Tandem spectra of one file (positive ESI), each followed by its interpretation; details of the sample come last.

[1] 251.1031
81.034 [11] <C5H5O+>
85.029 [4] <C4H5O2+>
87.045 [9] <C4H7O2+>
98.985 [100]
104.107 [12]
107.050 [7] <C7H7O+>
108.045 [14] <C6H6NO+>
110.060 [8] <C6H8NO+>
116.995 [8]
122.061 [4]
134.061 [4] <C8H8NO+>
136.062 [4] <C4H10NO4+>
137.071 [4] <C7H9N2O+>
161.071 [7] <C9H9N2O+>
164.071 [7] <C9H10NO2+>
173.071 [19] <C10H9N2O+>
178.087 [4] <C10H12NO2+>
187.087 [14] <C11H11N2O+>
191.083 [6] <C10H11N2O2+>
192.066 [8] <C10H10NO3+>
203.083 [4]
206.082 [12] <C11H12NO3+>
215.083 [16] <C12H11N2O2+>
224.092 [18] <C11H14NO4+>
233.094 [19] <C12H13N2O3+>
234.077 [13] <C12H12NO4+>
234.114 [4]
251.104 [60] <C12H15N2O4+ precursor>
What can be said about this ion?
Best ion formula, uncertain: C12H15N2O4+. Estimated probability 0.55. RT 213 s.
Structure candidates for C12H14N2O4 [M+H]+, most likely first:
- 10% 2-(furan-2-yl)-5-(2S,3S,4-trihydroxybutyl)pyrazine, OCC(O)C(O)Cc1cnc(-c2ccco2)cn1
- 10% 2-(furan-2-yl)-6-(2S,3S,4-trihydroxybutyl)pyrazine, OCC(O)C(O)Cc1cncc(-c2ccco2)n1
- 80% something else

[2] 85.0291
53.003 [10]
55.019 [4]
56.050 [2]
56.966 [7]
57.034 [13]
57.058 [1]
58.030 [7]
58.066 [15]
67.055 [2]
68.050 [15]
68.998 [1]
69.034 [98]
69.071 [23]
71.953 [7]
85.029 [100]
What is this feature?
Best ion formula, uncertain: C4H5O2+. RT 214 s.

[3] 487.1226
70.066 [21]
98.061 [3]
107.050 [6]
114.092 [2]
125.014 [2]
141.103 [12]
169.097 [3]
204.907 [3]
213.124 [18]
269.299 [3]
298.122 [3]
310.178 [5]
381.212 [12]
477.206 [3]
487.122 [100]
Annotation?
Small ions: 141.103 C7H13N2O+, 114.092 C6H12NO+, 107.050 C7H7O+, 98.061 C5H8NO+. No formula scored well. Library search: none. RT 218 s.

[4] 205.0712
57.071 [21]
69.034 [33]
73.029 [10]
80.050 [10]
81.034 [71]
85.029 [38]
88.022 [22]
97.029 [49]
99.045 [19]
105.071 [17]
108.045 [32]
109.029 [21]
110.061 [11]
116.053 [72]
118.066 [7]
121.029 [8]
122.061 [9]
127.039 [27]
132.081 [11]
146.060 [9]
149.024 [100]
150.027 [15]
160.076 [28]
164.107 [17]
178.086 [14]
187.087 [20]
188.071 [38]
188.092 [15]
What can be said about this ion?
The ion is C8H13O6+. RT 224 s.

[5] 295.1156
85.029 [1]
86.097 [20] <C5H12N+>
88.077 [6] <C4H10NO+>
107.050 [5] <C7H7O+>
117.092 [4]
120.081 [1]
127.040 [1]
142.087 [4] <C7H12NO2+>
150.078 [100] <C6H8N5+>
151.083 [6]
182.082 [2]
184.020 [9]
189.124 [3]
240.082 [3]
268.119 [2]
295.116 [10] <C11H15N6O4+ precursor>
Best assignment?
Best ion formula, uncertain: C11H15N6O4+. This spectrum alone may not be enough to confirm it. Estimated probability 0.73. RT 226 s.

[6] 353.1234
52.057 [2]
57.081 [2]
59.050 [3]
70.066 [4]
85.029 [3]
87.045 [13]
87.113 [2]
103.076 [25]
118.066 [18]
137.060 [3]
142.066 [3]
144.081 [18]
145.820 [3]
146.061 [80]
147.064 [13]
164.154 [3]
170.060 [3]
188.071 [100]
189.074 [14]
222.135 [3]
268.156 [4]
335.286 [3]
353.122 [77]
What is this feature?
Small ions: 146.061 C9H8NO+, 144.081 C10H10N+, 118.066 C8H8N+, 103.076 C5H11O2+, 87.045 C4H7O2+. No formula scored well. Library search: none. RT 226 s.

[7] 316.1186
60.045 [4] <C2H6NO+>
69.071 [3]
70.066 [56] <C4H8N+>
86.097 [63] <C5H12N+>
88.022 [2]
90.949 [3]
107.050 [100] <C7H7O+>
108.053 [8]
137.060 [5] <C8H9O2+>
142.032 [3]
150.056 [29] <C8H8NO2+>
152.880 [2]
157.098 [15]
185.093 [11]
192.066 [9] <C10H10NO3+>
199.181 [17]
200.188 [3]
203.052 [2]
210.045 [4]
210.077 [64] <C10H12NO4+>
211.079 [7]
227.175 [17]
229.155 [17]
256.096 [2]
305.729 [2]
316.116 [18] <C17H18NO5+ precursor>
What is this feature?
Ion C17H18NO5+, likely [M+H]+ of C17H17NO5; structure open. Estimated probability 0.75. RT 227 s.

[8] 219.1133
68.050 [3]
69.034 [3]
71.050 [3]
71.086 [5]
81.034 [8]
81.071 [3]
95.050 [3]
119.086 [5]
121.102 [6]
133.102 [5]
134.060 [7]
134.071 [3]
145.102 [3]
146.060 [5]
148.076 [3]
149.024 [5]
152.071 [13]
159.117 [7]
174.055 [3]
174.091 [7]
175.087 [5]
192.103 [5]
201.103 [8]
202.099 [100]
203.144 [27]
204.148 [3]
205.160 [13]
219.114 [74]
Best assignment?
Best ion formula, uncertain: C12H15N2O2+. This scan alone may not settle the call. RT 228 s.

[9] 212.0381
70.066 [7]
80.050 [9] <C5H6N+>
81.034 [15] <C5H5O+>
88.077 [18]
91.055 [15] <C7H7+>
98.061 [19] <C5H8NO+>
107.050 [8] <C7H7O+>
111.045 [10] <C6H7O2+>
123.045 [14] <C7H7O2+>
125.060 [18] <C7H9O2+>
133.054 [7]
135.092 [7]
138.038 [9] <C7H8NS+>
148.077 [11] <C9H10NO+>
149.071 [8]
151.040 [6] <C8H7O3+>
151.076 [11]
165.025 [58] <C8H7NOS+•>
166.033 [17] <C8H8NOS+>
166.087 [12]
169.086 [7]
177.104 [10]
185.072 [16]
194.028 [100] <C9H8NO2S+>
194.082 [21]
195.031 [14]
195.116 [7]
212.038 [52] <C9H10NO3S+ precursor>
Which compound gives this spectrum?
Best ion formula, uncertain: C9H10NO3S+. This spectrum alone may not be enough to confirm it. Estimated probability 0.72. RT 231 s.

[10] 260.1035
57.034 [6] <C3H5O+>
81.034 [3]
85.029 [100] <C4H5O2+>
99.045 [6] <C5H7O2+>
103.040 [7] <C4H7O3+>
108.045 [6] <C6H6NO+>
113.024 [17] <C5H5O3+>
113.072 [3]
120.045 [17] <C7H6NO+>
121.066 [11] <C8H9O+>
123.008 [9]
123.044 [8] <C7H7O2+>
124.076 [3]
126.055 [7] <C6H8NO2+>
138.092 [3]
141.066 [27] <C6H9N2O2+>
145.050 [6]
149.024 [6] <C8H5O3+>
158.061 [9] <C10H8NO+>
159.066 [17]
167.082 [6] <C8H11N2O2+>
209.034 [8]
229.071 [8]
232.109 [15] <C12H14N3O2+>
233.093 [3]
237.970 [8]
243.113 [3]
260.106 [16] <C13H14N3O3+ precursor>
Which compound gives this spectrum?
Best ion formula, uncertain: C13H14N3O3+. Estimated probability 0.86. RT 231 s.

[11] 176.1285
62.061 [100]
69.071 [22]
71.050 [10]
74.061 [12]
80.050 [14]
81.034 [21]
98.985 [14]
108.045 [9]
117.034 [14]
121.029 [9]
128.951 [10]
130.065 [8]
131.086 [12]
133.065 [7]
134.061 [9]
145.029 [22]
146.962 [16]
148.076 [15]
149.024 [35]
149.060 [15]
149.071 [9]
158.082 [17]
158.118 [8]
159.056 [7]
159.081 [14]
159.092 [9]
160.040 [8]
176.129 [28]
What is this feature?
Ion C8H18NO3+, likely [M+H]+ of C8H17NO3; structure open. RT 232 s.

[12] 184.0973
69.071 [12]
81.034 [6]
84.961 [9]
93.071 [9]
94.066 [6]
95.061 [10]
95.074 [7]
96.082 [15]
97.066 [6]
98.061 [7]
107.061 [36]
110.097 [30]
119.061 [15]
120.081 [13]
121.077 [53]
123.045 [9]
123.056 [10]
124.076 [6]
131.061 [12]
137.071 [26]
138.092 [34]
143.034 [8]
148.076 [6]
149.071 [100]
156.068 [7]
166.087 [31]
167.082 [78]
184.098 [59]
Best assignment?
The ion is C9H14NO3+. Another ion of the same compound would help confirm this. Some main peaks are unassigned, so the spectrum may be mixed. RT 233 s.

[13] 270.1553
55.935 [6]
69.034 [2]
71.050 [2]
72.938 [2]
73.065 [3]
79.055 [2]
81.034 [7] <C5H5O+>
85.029 [10] <C4H5O2+>
95.050 [2]
97.029 [3]
105.071 [100] <C8H9+>
106.074 [10]
107.050 [2]
110.061 [3]
111.045 [2]
126.055 [9]
127.039 [2]
136.953 [5]
145.050 [3]
158.154 [2]
163.061 [3]
164.095 [2]
204.943 [3]
207.114 [2]
235.133 [2]
247.998 [20]
252.088 [3]
252.126 [2]
What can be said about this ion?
Best ion formula, uncertain: C10H24NO7+. Another ion of the same compound would help confirm this. Estimated probability 0.68. RT 234 s.

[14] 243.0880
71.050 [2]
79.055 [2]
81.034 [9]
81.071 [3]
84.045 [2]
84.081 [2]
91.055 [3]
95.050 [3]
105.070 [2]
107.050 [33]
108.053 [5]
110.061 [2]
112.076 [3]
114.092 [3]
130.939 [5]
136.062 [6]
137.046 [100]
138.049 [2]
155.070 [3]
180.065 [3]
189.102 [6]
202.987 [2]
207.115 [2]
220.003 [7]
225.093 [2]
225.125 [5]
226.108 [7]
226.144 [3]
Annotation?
Tentative formulas, best first: C12H11N4O2+ (57% of fragment height). Top candidate: [M+H]+ of C12H10N4O2. Under C12H11N4O2+: peaks explained: 137.046 C5H5N4O+, 107.050 C7H7O+, 81.034 C5H5O+. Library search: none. RT 234 s.

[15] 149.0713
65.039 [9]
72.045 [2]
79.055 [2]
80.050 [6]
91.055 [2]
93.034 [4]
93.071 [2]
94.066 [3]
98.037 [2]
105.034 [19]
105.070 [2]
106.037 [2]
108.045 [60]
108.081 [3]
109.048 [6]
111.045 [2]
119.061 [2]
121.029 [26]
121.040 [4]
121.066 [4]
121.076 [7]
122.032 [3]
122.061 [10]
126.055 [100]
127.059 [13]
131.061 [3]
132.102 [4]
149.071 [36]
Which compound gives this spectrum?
Best ion formula, uncertain: C8H9N2O+. RT 235 s.

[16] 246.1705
57.071 [91] <C4H9+>
69.034 [57] <C4H5O+>
70.066 [15]
71.050 [18] <C4H7O+>
81.034 [76] <C5H5O+>
85.029 [73] <C4H5O2+>
85.065 [72] <C5H9O+>
97.029 [91] <C5H5O2+>
99.045 [16] <C5H7O2+>
100.076 [16]
101.060 [15] <C5H9O2+>
109.029 [28] <C6H5O2+>
110.061 [77]
122.061 [21]
124.040 [50]
124.076 [17]
126.055 [60]
127.040 [88] <C6H7O3+>
137.060 [100]
181.967 [24]
199.978 [98]
200.126 [18]
200.980 [18]
204.982 [29]
205.986 [17]
218.081 [15]
222.993 [24]
228.123 [82]
Identity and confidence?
Best ion formula, uncertain: C12H24NO4+. Estimated probability 0.79. RT 235 s.

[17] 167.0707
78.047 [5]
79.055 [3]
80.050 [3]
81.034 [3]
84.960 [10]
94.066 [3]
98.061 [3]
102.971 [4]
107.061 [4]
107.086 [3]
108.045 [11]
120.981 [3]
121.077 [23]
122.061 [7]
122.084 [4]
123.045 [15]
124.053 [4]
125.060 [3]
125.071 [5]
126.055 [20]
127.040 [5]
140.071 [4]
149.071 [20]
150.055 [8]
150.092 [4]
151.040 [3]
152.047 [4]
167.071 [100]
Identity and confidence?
The ion is C9H11O3+. RT 235 s.

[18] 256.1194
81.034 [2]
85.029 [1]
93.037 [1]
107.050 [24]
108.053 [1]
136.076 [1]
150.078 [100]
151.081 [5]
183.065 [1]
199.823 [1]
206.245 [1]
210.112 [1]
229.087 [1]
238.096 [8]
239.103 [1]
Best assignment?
Small ions: 150.078 C6H8N5+, 107.050 C7H7O+. Tentative formulas, best first: C13H14N5O+ (54% of fragment height). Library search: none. RT 236 s.

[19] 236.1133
81.034 [5] <C5H5O+>
84.045 [5]
86.097 [4]
107.050 [100] <C7H7O+>
108.053 [10]
114.056 [8]
120.081 [4]
122.060 [4]
130.050 [5]
130.087 [2]
131.050 [4]
142.051 [8]
149.060 [3]
150.055 [7] <C8H8NO2+>
151.040 [6] <C8H7O3+>
159.066 [18] <C7H11O4+>
176.071 [6]
176.107 [6]
177.054 [4]
177.103 [20]
178.087 [16]
190.087 [5]
194.081 [11]
202.098 [4]
208.098 [6]
218.082 [9]
219.066 [4]
219.113 [6]
Best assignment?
[M+NH4]+ of C9H14O6; best candidate, uncertain: triacetin, CC(=O)OCC(COC(C)=O)OC(C)=O. This spectrum alone may not be enough to confirm it. Estimated probability 0.57. RT 236 s.
Structure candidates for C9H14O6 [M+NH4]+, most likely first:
- 57% triacetin, CC(=O)OCC(COC(C)=O)OC(C)=O
- 3% 1,1-diacetyloxypropan-2-yl acetate, CC(=O)OC(C)C(OC(C)=O)OC(C)=O
- 40% something else

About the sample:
Source: Cyrtopodium glutiniferum
MS platform: Q Exactive Plus
Preparation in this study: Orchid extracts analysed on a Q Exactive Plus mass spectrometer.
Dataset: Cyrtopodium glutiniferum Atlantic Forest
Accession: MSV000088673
